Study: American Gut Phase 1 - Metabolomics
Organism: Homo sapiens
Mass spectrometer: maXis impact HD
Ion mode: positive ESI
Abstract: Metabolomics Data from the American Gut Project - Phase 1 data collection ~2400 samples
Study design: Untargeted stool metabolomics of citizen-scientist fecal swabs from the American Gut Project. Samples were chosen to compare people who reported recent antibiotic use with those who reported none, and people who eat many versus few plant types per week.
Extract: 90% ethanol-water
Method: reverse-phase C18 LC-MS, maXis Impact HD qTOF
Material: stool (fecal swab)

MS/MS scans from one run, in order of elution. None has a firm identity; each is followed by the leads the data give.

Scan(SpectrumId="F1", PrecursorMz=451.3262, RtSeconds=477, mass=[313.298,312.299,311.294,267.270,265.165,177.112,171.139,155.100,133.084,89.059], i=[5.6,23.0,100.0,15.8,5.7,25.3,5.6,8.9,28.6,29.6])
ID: Fragments with one fitting formula: 171.139 C10H19O2+, 89.059 C4H9O2+. Commonly read as 89.059 (polyethylene glycol unit), though other structures fit. Tentative formulas, best first: C23H47O8+ (48% of fragment height).

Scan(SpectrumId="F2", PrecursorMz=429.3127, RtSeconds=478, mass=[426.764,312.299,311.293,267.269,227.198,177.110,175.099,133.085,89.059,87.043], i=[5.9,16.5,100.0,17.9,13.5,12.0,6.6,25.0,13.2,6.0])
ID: Tentative composition C26H41N2O3+. This scan alone may not settle the call.

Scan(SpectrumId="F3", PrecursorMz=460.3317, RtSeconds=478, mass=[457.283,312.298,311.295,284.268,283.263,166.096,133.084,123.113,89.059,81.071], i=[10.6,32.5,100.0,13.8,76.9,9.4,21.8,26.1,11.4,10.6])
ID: Fragments with one fitting formula: 89.059 C4H9O2+.

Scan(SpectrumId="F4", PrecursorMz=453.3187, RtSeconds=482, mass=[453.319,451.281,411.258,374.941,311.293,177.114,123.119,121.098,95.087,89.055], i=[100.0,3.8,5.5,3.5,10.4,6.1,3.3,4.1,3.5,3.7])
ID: [M+Na]+ of C24H46O6; a weak lead is Sorbitan stearate, CCCCCCCCCCCCCCCCCC(=O)OCC(O)C1OCC(O)C1O or something close to it.

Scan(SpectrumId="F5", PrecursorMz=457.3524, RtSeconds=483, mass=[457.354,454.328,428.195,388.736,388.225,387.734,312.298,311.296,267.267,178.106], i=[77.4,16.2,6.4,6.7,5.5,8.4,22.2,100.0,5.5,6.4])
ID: Precursor loses C6H10O4 to 311.296. Tentative composition C26H49O6+. This scan alone may not settle the call. Estimated probability 0.80.

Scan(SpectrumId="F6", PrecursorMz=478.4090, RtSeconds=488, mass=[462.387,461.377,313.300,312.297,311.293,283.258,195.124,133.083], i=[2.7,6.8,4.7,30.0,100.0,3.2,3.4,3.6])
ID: Composition C26H56NO6+; not identified further. Much of the strong signal is not assigned to this ion.

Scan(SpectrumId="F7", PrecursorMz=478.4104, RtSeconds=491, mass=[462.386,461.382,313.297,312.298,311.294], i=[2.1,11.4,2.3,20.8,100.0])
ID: Precursor loses NH3 to 461.382. Composition C26H56NO6+; not identified further. Much of the strong signal is not assigned to this ion.

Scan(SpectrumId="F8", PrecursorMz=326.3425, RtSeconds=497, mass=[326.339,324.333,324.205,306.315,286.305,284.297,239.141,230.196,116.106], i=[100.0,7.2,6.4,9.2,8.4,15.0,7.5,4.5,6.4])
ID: Tentative composition C21H44NO+. This scan alone may not settle the call.

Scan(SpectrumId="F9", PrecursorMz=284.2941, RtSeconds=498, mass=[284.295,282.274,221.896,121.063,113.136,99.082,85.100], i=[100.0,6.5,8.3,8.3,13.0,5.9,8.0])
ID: Tentative composition C18H38NO+.

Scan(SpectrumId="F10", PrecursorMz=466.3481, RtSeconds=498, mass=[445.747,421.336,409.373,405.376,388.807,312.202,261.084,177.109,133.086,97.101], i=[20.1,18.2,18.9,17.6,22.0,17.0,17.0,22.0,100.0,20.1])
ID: Fragments with one fitting formula: 133.086 C6H13O3+, 97.101 C7H13+. Commonly read as 133.086 (polyethylene glycol unit), though other structures fit.

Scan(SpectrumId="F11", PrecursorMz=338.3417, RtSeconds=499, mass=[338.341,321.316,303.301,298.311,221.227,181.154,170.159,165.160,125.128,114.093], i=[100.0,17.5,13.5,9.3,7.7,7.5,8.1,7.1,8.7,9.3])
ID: Tentatively the lipid FA 22:1 amide (C22H43NO, [M+H]+).

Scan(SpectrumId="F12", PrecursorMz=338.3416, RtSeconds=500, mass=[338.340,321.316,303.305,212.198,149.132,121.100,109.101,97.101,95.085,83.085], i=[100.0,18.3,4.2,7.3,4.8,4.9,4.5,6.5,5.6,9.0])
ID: Precursor loses NH3 to 321.316, H2O + NH3 to 303.305. Likely the lipid FA 22:1 amide (C22H43NO, [M+H]+). Estimated probability 0.70.

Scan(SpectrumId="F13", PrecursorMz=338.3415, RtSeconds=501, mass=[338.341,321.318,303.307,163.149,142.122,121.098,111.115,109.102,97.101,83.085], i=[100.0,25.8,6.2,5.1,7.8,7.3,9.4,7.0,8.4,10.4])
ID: Composition C22H44NO+; not identified further.

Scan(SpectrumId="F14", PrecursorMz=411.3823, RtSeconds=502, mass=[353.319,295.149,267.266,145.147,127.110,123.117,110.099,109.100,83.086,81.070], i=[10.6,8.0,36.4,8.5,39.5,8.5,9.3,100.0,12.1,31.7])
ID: Composition C26H51O3+; not identified further. This scan alone may not settle the call. Estimated probability 0.94.
Chance of each structure for C26H50O3 [M+H]+: octyl (Z,12R)-12-hydroxyoctadec-9-enoate, CCCCCCCCOC(=O)CCCCCCCC=CCC(O)CCCCCC, p=0.06; 4-(oxolan-2-yl)butan-2-yl octadecanoate, CCCCCCCCCCCCCCCCCC(=O)OC(C)CCC1CCCO1, p=0.06; none of these, p=0.88

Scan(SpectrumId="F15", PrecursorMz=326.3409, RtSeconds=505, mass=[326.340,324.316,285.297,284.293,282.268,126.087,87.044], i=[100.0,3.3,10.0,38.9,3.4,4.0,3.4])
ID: Precursor loses C3H6 to 284.293. Tentative composition C21H44NO+. Estimated probability 0.76.

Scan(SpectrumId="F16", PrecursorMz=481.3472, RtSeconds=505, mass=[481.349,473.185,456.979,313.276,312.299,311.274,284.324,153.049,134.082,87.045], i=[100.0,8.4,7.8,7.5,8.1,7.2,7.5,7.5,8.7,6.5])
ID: Tentative composition C26H50NaO6+. Another ion of the same compound would help confirm this.

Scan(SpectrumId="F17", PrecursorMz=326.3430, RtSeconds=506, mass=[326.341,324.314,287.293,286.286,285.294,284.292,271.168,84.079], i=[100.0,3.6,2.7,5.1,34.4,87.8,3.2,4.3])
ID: Composition C21H44NO+; not identified further. This scan alone may not settle the call.

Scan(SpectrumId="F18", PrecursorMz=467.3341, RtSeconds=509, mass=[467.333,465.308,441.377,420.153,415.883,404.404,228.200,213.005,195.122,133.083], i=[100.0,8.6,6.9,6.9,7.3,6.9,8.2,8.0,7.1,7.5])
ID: Tentative composition C25H48NaO6+. Another ion of the same compound would help confirm this.

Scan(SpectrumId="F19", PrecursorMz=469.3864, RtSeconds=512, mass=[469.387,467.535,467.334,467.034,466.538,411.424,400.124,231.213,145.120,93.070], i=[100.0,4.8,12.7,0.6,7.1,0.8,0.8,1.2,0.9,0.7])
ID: Tentative composition C26H54NaO5+. Another ion of the same compound would help confirm this.

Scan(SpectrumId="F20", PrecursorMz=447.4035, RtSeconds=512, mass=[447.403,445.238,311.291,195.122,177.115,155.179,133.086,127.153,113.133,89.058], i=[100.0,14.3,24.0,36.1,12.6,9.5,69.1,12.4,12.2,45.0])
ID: Tentative composition C26H55O5+. This scan alone may not settle the call.

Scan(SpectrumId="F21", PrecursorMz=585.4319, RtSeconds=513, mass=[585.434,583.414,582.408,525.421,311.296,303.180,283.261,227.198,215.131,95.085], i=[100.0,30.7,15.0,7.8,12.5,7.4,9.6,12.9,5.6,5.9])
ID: Tentative composition C31H62NaO8+. This scan alone may not settle the call.

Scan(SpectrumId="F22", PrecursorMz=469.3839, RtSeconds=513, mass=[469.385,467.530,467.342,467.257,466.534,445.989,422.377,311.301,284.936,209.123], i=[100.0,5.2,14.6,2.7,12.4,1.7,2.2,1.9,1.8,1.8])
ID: Tentative composition C26H54NaO5+. Another ion of the same compound would help confirm this.

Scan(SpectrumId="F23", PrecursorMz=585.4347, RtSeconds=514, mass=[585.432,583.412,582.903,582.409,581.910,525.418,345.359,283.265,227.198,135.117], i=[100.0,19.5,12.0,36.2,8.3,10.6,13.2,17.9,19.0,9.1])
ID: Tentative composition C31H62NaO8+. This scan alone may not settle the call.

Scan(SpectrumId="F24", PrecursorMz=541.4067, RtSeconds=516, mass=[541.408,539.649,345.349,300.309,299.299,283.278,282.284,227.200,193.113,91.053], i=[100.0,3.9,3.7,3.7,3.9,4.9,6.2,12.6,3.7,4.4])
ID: Tentative composition C29H58NaO7+. Another ion of the same compound would help confirm this.

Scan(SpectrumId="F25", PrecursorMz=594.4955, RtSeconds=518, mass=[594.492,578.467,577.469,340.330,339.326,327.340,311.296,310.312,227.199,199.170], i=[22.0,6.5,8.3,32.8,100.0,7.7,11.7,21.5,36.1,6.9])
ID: C32H68NO8+; most likely C32H64O8 as [M+NH4]+. No structure assigned.

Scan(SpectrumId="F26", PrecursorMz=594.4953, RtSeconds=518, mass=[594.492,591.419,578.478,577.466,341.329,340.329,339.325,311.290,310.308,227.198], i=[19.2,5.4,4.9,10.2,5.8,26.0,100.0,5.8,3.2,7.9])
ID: Precursor loses NH3 to 577.466. C32H68NO8+; most likely C32H64O8 as [M+NH4]+. No structure assigned. Much of the strong signal is not assigned to this ion.

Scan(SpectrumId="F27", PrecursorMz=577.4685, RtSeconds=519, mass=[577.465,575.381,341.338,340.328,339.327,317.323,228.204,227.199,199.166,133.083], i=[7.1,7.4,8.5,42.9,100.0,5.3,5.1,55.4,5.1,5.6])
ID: Tentative composition C32H65O8+. This scan alone may not settle the call. Estimated probability 0.79.

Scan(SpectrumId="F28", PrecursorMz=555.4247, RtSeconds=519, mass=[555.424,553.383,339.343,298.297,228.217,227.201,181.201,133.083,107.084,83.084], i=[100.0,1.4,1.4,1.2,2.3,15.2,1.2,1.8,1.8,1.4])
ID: [M+Na]+ of C30H60O7; a weak lead is CCCCCCCCCCCC(=O)OCCOCCOCCOCCOCCOCCCCCCCC or something close to it. This scan alone may not settle the call. Estimated probability 0.59.
Chance of each structure for C30H60O7 [M+Na]+: CCCCCCCCCCCC(=O)OCCOCCOCCOCCOCCOCCCCCCCC, p=0.59; none of these, p=0.41

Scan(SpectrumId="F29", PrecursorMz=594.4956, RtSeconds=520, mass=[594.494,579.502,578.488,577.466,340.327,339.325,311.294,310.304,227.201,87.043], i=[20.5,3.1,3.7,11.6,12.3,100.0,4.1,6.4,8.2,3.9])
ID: Precursor loses NH3 to 577.466. C32H68NO8+; most likely C32H64O8 as [M+NH4]+. No structure assigned. Much of the strong signal is not assigned to this ion.

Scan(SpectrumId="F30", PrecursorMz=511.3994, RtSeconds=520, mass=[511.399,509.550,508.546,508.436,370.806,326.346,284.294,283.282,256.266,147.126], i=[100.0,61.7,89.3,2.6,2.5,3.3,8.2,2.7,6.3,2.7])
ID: Tentative composition C28H56NaO6+. This scan alone may not settle the call. Much of the strong signal is not assigned to this ion.
